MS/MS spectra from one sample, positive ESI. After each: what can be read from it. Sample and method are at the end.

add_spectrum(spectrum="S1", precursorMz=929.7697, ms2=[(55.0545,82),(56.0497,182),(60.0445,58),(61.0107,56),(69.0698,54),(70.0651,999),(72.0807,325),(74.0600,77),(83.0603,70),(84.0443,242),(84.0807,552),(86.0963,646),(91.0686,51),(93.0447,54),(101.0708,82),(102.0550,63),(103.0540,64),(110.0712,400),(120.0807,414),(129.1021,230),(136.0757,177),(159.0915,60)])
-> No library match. Formula: undetermined. Small ions: 159.0915 C10H11N2+, 110.0712 C5H8N3+, 103.0540 C8H7+, 102.0550 C4H8NO2+, 101.0708 C4H9N2O+, 93.0447 C5H5N2+, 86.0963 C5H12N+, 84.0807 C5H10N+, 84.0443 C4H6NO+, 83.0603 C4H7N2+, 74.0600 C3H8NO+, 72.0807 C4H10N+, 70.0651 C4H8N+, 69.0698 C5H9+, 60.0445 C2H6NO+, 56.0497 C3H6N+, 55.0545 C4H7+. Often a marker: 110.0712 (histidine immonium), 86.0963 (leucine or isoleucine immonium), 84.0807 (lysine or pipecolate immonium); isomers are possible. Observed at 5.1 min.

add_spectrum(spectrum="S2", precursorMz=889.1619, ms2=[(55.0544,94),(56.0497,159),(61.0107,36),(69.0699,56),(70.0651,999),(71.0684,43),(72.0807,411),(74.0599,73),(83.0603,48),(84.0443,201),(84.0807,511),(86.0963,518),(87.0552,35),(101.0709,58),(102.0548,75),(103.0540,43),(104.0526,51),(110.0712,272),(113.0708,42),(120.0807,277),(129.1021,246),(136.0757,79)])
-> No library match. Formula: undetermined. Small ions: 110.0712 C5H8N3+, 102.0548 C4H8NO2+, 101.0709 C4H9N2O+, 86.0963 C5H12N+, 84.0807 C5H10N+, 84.0443 C4H6NO+, 74.0599 C3H8NO+, 72.0807 C4H10N+, 70.0651 C4H8N+, 69.0699 C5H9+, 56.0497 C3H6N+, 55.0544 C4H7+. Often a marker: 110.0712 (histidine immonium), 86.0963 (leucine or isoleucine immonium), 84.0807 (lysine or pipecolate immonium); isomers are possible. Observed at 5.1 min.

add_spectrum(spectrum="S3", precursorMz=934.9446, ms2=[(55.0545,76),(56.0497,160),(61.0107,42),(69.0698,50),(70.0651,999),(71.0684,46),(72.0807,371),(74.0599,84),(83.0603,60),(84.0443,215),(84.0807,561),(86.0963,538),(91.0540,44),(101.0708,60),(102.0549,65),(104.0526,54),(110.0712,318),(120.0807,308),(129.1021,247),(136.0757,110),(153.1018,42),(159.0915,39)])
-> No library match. Formula: undetermined. Small ions: 110.0712 C5H8N3+, 102.0549 C4H8NO2+, 101.0708 C4H9N2O+, 86.0963 C5H12N+, 84.0807 C5H10N+, 84.0443 C4H6NO+, 83.0603 C4H7N2+, 74.0599 C3H8NO+, 72.0807 C4H10N+, 70.0651 C4H8N+, 69.0698 C5H9+, 56.0497 C3H6N+, 55.0545 C4H7+. Often a marker: 110.0712 (histidine immonium), 86.0963 (leucine or isoleucine immonium), 84.0807 (lysine or pipecolate immonium); isomers are possible. Observed at 5.1 min.

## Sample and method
Source: Mus musculus
Acquired on: Q Exactive
Extract: 70% methanol
Material: liver
Project: BAAT knockout mouse metabolome
Repository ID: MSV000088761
